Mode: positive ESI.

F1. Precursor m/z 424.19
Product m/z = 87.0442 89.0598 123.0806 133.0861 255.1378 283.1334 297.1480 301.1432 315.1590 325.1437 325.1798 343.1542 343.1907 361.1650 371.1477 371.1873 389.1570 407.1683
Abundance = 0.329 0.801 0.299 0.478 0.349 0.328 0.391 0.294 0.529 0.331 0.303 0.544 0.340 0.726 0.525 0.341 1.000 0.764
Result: Low-mass fragments fit 89.0598 C4H9O2+, 87.0442 C4H7O2+. Retention 5.9 min.

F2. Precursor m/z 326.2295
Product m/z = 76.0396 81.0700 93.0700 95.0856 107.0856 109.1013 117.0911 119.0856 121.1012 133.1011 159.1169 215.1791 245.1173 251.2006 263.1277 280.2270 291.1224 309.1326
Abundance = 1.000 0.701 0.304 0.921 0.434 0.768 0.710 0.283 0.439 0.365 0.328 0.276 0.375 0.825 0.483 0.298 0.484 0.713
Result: Low-mass fragments fit 121.1012 C9H13+, 119.0856 C9H11+, 109.1013 C8H13+, 107.0856 C8H11+, 95.0856 C7H11+, 93.0700 C7H9+, 81.0700 C6H9+, 76.0396 C2H6NO2+. Retention 5.5 min.

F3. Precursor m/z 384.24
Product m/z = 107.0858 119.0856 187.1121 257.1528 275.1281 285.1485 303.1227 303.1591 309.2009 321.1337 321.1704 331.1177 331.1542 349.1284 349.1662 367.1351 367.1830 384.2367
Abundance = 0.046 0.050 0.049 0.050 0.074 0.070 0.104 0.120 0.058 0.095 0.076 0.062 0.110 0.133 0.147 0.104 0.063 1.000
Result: Low-mass fragments fit 119.0856 C9H11+, 107.0858 C8H11+. Retention 5.3 min.

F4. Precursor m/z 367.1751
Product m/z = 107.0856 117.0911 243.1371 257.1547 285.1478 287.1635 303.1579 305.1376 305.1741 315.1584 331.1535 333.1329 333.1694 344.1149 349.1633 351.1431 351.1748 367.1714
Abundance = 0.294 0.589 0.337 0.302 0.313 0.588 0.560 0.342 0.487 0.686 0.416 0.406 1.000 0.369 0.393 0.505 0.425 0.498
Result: Low-mass fragments fit 107.0856 C8H11+. Retention 6.1 min.

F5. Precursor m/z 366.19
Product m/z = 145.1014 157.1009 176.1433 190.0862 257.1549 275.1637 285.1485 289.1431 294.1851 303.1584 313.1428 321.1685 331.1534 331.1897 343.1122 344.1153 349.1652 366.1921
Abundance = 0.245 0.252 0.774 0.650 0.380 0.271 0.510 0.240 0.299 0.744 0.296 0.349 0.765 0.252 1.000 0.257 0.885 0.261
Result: Low-mass fragments fit 157.1009 C12H13+, 145.1014 C11H13+. Retention 6.4 min.

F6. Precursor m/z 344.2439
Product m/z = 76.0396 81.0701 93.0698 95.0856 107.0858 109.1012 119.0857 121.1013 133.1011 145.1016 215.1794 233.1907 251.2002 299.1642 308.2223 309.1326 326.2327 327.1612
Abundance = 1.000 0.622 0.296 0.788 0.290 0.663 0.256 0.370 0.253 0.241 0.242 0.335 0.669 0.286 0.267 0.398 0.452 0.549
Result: Low-mass fragments fit 133.1011 C10H13+, 121.1013 C9H13+, 119.0857 C9H11+, 109.1012 C8H13+, 107.0858 C8H11+, 95.0856 C7H11+, 93.0698 C7H9+, 81.0701 C6H9+, 76.0396 C2H6NO2+. Retention 5.5 min.

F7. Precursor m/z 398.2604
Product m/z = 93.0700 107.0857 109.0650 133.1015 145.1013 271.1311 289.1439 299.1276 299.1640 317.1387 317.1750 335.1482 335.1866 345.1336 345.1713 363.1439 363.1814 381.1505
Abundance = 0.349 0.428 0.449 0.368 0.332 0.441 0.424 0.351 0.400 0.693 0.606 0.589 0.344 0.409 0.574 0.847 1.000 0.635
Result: Low-mass fragments fit 145.1013 C11H13+, 133.1015 C10H13+, 107.0857 C8H11+, 93.0700 C7H9+. Retention 6.0 min.

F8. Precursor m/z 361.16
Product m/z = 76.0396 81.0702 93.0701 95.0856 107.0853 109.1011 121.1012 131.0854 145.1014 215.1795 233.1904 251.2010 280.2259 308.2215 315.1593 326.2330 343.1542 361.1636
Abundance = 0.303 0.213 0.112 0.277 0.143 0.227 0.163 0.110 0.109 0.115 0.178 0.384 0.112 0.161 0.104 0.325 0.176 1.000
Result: Low-mass fragments fit 145.1014 C11H13+, 131.0854 C10H11+, 121.1012 C9H13+, 109.1011 C8H13+, 107.0853 C8H11+, 95.0856 C7H11+, 93.0701 C7H9+, 81.0702 C6H9+, 76.0396 C2H6NO2+. Retention 5.5 min.

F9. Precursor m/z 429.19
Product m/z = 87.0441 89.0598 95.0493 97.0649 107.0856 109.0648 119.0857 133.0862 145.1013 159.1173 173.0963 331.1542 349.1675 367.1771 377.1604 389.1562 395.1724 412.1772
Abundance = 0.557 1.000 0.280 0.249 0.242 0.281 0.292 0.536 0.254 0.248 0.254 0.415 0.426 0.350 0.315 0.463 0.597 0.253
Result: Low-mass fragments fit 159.1173 C12H15+, 145.1013 C11H13+, 133.0862 C6H13O3+, 119.0857 C9H11+, 107.0856 C8H11+, 89.0598 C4H9O2+, 87.0441 C4H7O2+. Retention 5.9 min.

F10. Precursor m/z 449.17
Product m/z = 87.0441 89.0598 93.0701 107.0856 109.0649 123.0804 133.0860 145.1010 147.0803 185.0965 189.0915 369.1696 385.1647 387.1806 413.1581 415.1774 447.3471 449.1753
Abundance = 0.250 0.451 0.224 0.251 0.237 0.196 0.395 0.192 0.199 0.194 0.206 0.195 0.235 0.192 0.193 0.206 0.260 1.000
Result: Low-mass fragments fit 145.1010 C11H13+, 107.0856 C8H11+, 93.0701 C7H9+, 89.0598 C4H9O2+, 87.0441 C4H7O2+. Retention 5.6 min.

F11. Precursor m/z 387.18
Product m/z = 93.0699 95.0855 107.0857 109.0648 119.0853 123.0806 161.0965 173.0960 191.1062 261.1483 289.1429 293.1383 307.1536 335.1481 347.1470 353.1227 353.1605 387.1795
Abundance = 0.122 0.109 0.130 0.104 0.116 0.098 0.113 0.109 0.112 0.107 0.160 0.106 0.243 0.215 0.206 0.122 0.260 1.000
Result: Low-mass fragments fit 119.0853 C9H11+, 107.0857 C8H11+, 95.0855 C7H11+, 93.0699 C7H9+. Retention 5.8 min.

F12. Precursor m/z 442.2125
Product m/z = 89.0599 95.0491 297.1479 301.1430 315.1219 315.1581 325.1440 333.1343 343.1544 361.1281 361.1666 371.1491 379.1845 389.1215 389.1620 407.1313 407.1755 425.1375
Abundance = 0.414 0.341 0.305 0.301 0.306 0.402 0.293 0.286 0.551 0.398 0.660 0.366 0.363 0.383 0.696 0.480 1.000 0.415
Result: Low-mass fragments fit 89.0599 C4H9O2+. Retention 5.1 min.

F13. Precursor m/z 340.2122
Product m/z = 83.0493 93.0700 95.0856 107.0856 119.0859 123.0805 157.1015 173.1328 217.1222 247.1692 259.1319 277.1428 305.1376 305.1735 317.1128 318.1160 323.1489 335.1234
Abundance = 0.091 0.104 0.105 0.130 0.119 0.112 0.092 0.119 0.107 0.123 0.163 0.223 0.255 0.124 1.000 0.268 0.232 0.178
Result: Low-mass fragments fit 173.1328 C13H17+, 119.0859 C9H11+, 107.0856 C8H11+, 95.0856 C7H11+, 93.0700 C7H9+. Retention 6.0 min.

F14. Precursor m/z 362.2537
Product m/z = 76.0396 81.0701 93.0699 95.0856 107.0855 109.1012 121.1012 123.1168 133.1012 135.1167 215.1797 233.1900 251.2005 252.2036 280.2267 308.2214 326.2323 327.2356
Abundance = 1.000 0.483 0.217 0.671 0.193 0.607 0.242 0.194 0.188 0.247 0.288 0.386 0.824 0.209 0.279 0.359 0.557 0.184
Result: Low-mass fragments fit 135.1167 C10H15+, 133.1012 C10H13+, 123.1168 C9H15+, 121.1012 C9H13+, 109.1012 C8H13+, 107.0855 C8H11+, 95.0856 C7H11+, 93.0699 C7H9+, 81.0701 C6H9+, 76.0396 C2H6NO2+. Retention 5.4 min.

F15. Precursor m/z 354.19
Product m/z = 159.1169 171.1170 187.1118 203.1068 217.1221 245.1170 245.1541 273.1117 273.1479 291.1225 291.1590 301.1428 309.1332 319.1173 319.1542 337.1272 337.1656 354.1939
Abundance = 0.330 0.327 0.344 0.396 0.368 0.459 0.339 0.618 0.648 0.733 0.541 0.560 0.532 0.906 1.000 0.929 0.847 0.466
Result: Low-mass fragments fit 171.1170 C13H15+, 159.1169 C12H15+. Retention 5.1 min.

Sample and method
Source given for the study: environmental samples
Acquired on: Q Exactive
Preparation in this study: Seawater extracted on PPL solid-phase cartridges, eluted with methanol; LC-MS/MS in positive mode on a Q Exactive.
Method: positive mode
Extract: PPL solid-phase extraction
Material: seawater dissolved organic matter
Data set: Marine DOM Hawaii K-Bay Survey
Accession: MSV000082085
